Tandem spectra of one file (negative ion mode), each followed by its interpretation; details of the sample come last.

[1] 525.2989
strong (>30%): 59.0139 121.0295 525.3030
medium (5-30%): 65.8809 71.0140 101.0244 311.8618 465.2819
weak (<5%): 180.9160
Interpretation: Small ions: 101.0244 C4H5O3-, 71.0140 C3H3O2-, 59.0139 C2H3O2-. Energy setting: 27.5.

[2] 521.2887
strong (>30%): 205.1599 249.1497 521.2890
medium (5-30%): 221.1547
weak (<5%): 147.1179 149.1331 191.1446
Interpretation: Ranked ion formulas (unconfirmed): C25H46O9P- (score 0.76, explains 85%). Top candidate: [M-H]- of C25H47O9P. Under C25H46O9P-: assigned ions: 249.1497 C15H21O3-, 221.1547 C14H21O2-, 205.1599 C14H21O-. Energy setting: 27.5.

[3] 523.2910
strong (>30%): 59.0138 [C2H3O2-] 301.2174 [C20H29O2-]
medium (5-30%): 71.0138 [C3H3O2-] 101.0243 [C4H5O3-] 161.0450 [C6H9O5-] 461.2935 463.2674
weak (<5%): 73.0294 89.0243 113.0242 125.0242 [C6H5O3-] 361.1648 449.2906
Interpretation: Best ion formula, uncertain: C28H43O9-. Confidence 0.66. Energy setting: 27.5.

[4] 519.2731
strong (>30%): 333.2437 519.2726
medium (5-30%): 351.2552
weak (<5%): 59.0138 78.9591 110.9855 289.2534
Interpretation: Ranked ion formulas (unconfirmed): C25H44O9P- (score 0.85, explains 91%). Top candidate: [M-H]- of C25H45O9P. Under C25H44O9P-: peaks explained: 351.2552 C21H35O4-, 333.2437 C21H33O3-. Energy setting: 27.5.

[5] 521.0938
strong (>30%): 59.0139 [C2H3O2-] 88.9880 [C2HO4-]
medium (5-30%): 60.9931 [CHO3-] 71.0138 [C3H3O2-] 89.0244 [C3H5O3-] 101.0242 [C4H5O3-] 135.0452 [C8H7O2-] 311.0922 [C18H15O5-] 326.1152 341.1378 491.1905 503.1935
weak (<5%): 113.0246 [C5H5O3-] 119.0351 [C4H7O4-]
Interpretation: Best ion formula, uncertain: C23H21O14-. Confidence 0.52. Energy setting: 27.5.

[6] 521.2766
strong (>30%): 59.0138 [C2H3O2-] 153.0557 [C8H9O3-]
medium (5-30%): 71.0137 [C3H3O2-] 73.0296 [C3H5O2-] 85.0297 [C4H5O2-] 89.0246 [C3H5O3-] 101.0245 [C4H5O3-] 113.0244 [C5H5O3-] 123.0451 [C7H7O2-] 161.0458 [C6H9O5-] 359.1505 [C20H23O6-] 359.2439 [C19H35O6-] 461.2485 521.2727 [C28H41O9- (precursor)]
Interpretation: Best ion formula, uncertain: C28H41O9-. Confidence 0.62. Energy setting: 27.5.

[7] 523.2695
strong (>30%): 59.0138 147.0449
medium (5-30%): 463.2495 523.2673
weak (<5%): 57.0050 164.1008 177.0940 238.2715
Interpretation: Neutral losses: C2H4O2 to 463.2495. Small ions: 59.0138 C2H3O2-. Ranked ion formulas (unconfirmed): C31H39O7- (score 0.49, explains 78%). Energy setting: 27.5.

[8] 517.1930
strong (>30%): 59.0138 [C2H3O2-] 71.0138 [C3H3O2-] 89.0242 [C3H5O3-] 101.0245 [C4H5O3-] 113.0244 [C5H5O3-] 323.0989 [C12H19O10-] 340.0948 355.1188 [C20H19O6-]
medium (5-30%): 119.0348 [C4H7O4-] 125.0241 [C6H5O3-] 133.0658 [C9H9O-] 179.0554 [C6H11O6-] 221.0659 [C8H13O7-] 457.1733 [C21H29O11- (loss of C2H4O2)]
Interpretation: Tentatively C=CCc1ccc(OC2OC(COC3OC(CO)C(O)C(O)C3O)C(O)C(O)C2O)cc1 or a related isomer (C21H30O11, [M+CH3COO]-). Confidence 0.50. Energy setting: 27.5.
Candidates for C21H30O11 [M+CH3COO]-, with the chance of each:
- 50% C=CCc1ccc(OC2OC(COC3OC(CO)C(O)C(O)C3O)C(O)C(O)C2O)cc1
- 50% something else

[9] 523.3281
strong (>30%): 59.0138 [C2H3O2-] 523.3265 [C29H47O8- (precursor)]
medium (5-30%): 57.9533 81.0264 142.0042 329.9949
Interpretation: Best ion formula, uncertain: C29H47O8-. Confidence 0.89. Energy setting: 27.5.

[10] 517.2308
strong (>30%): 59.0139 [C2H3O2-] 71.0139 [C3H3O2-] 125.0244 [C6H5O3-] 149.0972 [C10H13O-] 307.1037 [C12H19O9-]
medium (5-30%): 73.0294 [C3H5O2-] 85.0296 [C4H5O2-] 89.0243 [C3H5O3-] 97.0295 [C5H5O2-] 101.0245 [C4H5O3-] 103.0399 [C4H7O3-] 163.0613 [C6H11O5-]
weak (<5%): 83.0139 [C4H3O2-] 457.2091 [C22H33O10- (loss of C2H4O2)]
Interpretation: Tentatively Cc1ccc(C(C)C)cc1OC1OC(COC2OC(C)C(O)C(O)C2O)C(O)C(O)C1O or a related isomer (C22H34O10, [M+CH3COO]-). Confidence 0.51. Energy setting: 27.5.
Candidates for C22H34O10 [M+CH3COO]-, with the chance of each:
- 21% Cc1ccc(C(C)C)cc1OC1OC(COC2OC(C)C(O)C(O)C2O)C(O)C(O)C1O
- 4% Cc1ccc(C(C)C)c(OC2OC(COC3OC(C)C(O)C(O)C3O)C(O)C(O)C2O)c1 (in silico)
- 75% something else

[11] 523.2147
strong (>30%): 59.0139 [C2H3O2-] 445.1832 [C19H29N2O10- (loss of C2H6O3)]
medium (5-30%): 71.0138 [C3H3O2-] 89.0245 [C3H5O3-] 101.0244 [C4H5O3-] 113.0245 [C5H5O3-] 119.0350 [C4H7O4-] 153.0431 168.0669 [C8H10NO3-] 235.0725 [C11H11N2O4-] 238.0958 250.0961 [C12H14N2O4-•] 283.1301 [C13H19N2O5-] 463.1932 [C19H31N2O11- (loss of C2H4O2)]
Interpretation: Best ion formula, uncertain: C21H35N2O13-. Confidence 0.81. Energy setting: 27.5.

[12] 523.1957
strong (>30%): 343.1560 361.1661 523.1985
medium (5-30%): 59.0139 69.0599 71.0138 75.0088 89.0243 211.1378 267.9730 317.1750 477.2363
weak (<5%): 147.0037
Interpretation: Small ions: 89.0243 C3H5O3-, 75.0088 C2H3O3-, 71.0138 C3H3O2-, 59.0139 C2H3O2-. Energy setting: 27.5.

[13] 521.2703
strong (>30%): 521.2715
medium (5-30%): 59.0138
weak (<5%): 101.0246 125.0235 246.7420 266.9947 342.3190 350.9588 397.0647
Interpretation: Small ions: 101.0246 C4H5O3-, 59.0138 C2H3O2-. Energy setting: 27.5.

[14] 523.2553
strong (>30%): 99.0452 [C5H7O2-] 305.1396 [C17H21O5-]
medium (5-30%): 59.0139 [C2H3O2-] 239.1074 [C16H15O2-] 251.1070 [C17H15O2-] 269.1186 [C17H17O3-] 365.1597
weak (<5%): 185.0975 257.1191
Interpretation: Likely formula C27H40O10 ([M-H]-, ion C27H39O10-). Confidence 0.81. Energy setting: 27.5.

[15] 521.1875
strong (>30%): 191.0562 [C7H11O6-]
weak (<5%): 85.0292 143.0707 213.0591 231.0873 [C10H15O6-]
Interpretation: Best ion formula, uncertain: C22H33O14-. Confidence 0.88. Energy setting: 27.5.

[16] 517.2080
strong (>30%): 121.0295 [C7H5O2-]
weak (<5%): 291.1244 [C16H19O5-] 395.1713 517.2078 [C27H33O10- (precursor)]
Interpretation: Likely formula C27H34O10 ([M-H]-, ion C27H33O10-). Confidence 0.85. Energy setting: 27.5.

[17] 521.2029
strong (>30%): 521.2033 [C26H33O11- (precursor)]
medium (5-30%): 59.0139 [C2H3O2-] 71.0138 [C3H3O2-] 85.0295 [C4H5O2-] 89.0244 [C3H5O3-] 101.0244 [C4H5O3-] 113.0242 [C5H5O3-] 313.1089 [C18H17O5-] 344.1263 [C19H20O6-•] 359.1507 [C20H23O6-]
weak (<5%): 73.0295 [C3H5O2-] 109.0296 [C6H5O2-] 311.0924 [C18H15O5-] 326.1166
Interpretation: [M-H]- of C26H34O11; probably Isolariciresinol 9-O-glucoside, COc1cc(C2c3cc(O)c(OC)cc3CC(COC3OC(CO)C(O)C(O)C3O)C2CO)ccc1O or a near isomer. Confidence 0.87. Energy setting: 27.5.
Candidates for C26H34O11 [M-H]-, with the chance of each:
- 9% Isolariciresinol 9-O-glucoside, COc1cc(C2c3cc(O)c(OC)cc3CC(COC3OC(CO)C(O)C(O)C3O)C2CO)ccc1O
- 6% Isolariciresinol 9'-O-glucoside, COc1cc(C2c3cc(O)c(OC)cc3CC(CO)C2COC2OC(CO)C(O)C(O)C2O)ccc1O
- 85% something else

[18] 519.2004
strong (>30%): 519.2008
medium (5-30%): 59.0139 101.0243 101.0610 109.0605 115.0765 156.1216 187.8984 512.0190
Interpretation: Ranked ion formulas (unconfirmed): C23H36O11P- (score 0.60, explains 59%). Top candidate: [M-H]- of C23H37O11P. Under C23H36O11P-: fragment formulas: 115.0765 C6H11O2-, 101.0610 C5H9O2-, 101.0243 C4H5O3-, 59.0139 C2H3O2-. Energy setting: 27.5.

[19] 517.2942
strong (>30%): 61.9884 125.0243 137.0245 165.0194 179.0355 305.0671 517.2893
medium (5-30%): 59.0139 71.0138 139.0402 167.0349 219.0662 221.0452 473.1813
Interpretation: Small ions: 139.0402 C7H7O3-, 125.0243 C6H5O3-, 71.0138 C3H3O2-, 59.0139 C2H3O2-. Energy setting: 27.5.

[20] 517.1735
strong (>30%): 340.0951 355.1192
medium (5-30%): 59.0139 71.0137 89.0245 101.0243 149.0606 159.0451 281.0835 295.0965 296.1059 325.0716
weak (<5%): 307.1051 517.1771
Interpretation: Small ions: 101.0243 C4H5O3-, 89.0245 C3H5O3-, 71.0137 C3H3O2-, 59.0139 C2H3O2-. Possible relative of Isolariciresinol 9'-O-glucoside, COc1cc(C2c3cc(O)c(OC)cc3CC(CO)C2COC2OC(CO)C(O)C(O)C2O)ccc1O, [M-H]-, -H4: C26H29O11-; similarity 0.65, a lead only. Energy setting: 27.5.

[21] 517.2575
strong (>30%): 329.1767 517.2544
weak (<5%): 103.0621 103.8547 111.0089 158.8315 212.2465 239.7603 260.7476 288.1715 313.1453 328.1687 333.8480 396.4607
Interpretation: Small ions: 111.0089 C5H3O3-. Energy setting: 27.5.

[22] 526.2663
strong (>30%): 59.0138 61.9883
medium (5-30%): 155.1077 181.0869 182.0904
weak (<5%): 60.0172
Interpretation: Small ions: 155.1077 C9H15O2-, 59.0138 C2H3O2-. Energy setting: 27.5.

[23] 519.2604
strong (>30%): 59.0139 [C2H3O2-]
medium (5-30%): 71.0502 [C4H7O-] 115.0399 [C5H7O3-]
Interpretation: Likely formula C28H40O9 ([M-H]-, ion C28H39O9-). Confidence 0.76. Energy setting: 27.5.

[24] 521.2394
strong (>30%): 167.0713 [C9H11O3-]
weak (<5%): 59.0138 [C2H3O2-] 121.0295 122.0375 161.0607 297.1133 318.2162 341.1031 359.1489 521.2338 [C27H37O10- (precursor)]
Interpretation: Best ion formula, uncertain: C27H37O10-. Class: Lignan glycosides. Confidence 0.87. Energy setting: 27.5.

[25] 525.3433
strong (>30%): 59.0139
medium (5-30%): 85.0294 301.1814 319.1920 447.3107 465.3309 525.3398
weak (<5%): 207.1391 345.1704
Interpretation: Small ions: 85.0294 C4H5O2-, 59.0139 C2H3O2-. Energy setting: 27.5.

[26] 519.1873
strong (>30%): 83.0139 [C4H3O2-] 357.1346 [C20H21O6-]
medium (5-30%): 121.0291 [C7H5O2-] 122.0375 123.0454 [C7H7O2-] 137.0608 [C8H9O2-] 209.0819 [C11H13O4-] 221.0814 [C12H13O4-] 342.1113 [C19H18O6-•]
weak (<5%): 136.0531 147.0453 [C9H7O2-]
Interpretation: Tentatively Styraxlignolide c, COc1ccc(CC2C(=O)OCC2Cc2ccc(OC3OC(CO)C(O)C(O)C3O)c(OC)c2)cc1O or a related isomer (C26H32O11, [M-H]-). Confidence 0.52. Energy setting: 27.5.

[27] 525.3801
strong (>30%): 59.0139 [C2H3O2-]
Interpretation: Best ion formula, uncertain: C30H53O7-. Confidence 0.52. Energy setting: 27.5.

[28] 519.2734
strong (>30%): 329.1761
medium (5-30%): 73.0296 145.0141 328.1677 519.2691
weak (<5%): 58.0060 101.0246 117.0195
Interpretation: Small ions: 145.0141 C5H5O5-, 73.0296 C3H5O2-. Energy setting: 27.5.

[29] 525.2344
strong (>30%): 59.0138 [C2H3O2-]
medium (5-30%): 363.1703 525.2322 [C26H37O11- (precursor)]
weak (<5%): 71.0139 179.0716 [C10H11O3-] 197.0818
Interpretation: Best ion formula, uncertain: C26H37O11-. Confidence 0.58. Energy setting: 27.5.

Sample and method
Study organism: Taxus wallichiana var. chinensis
Acquired on: Q Exactive
Study: Reference metabolome of Taxus wallichiana var. chinensis, several tissues, redundant spectra removed
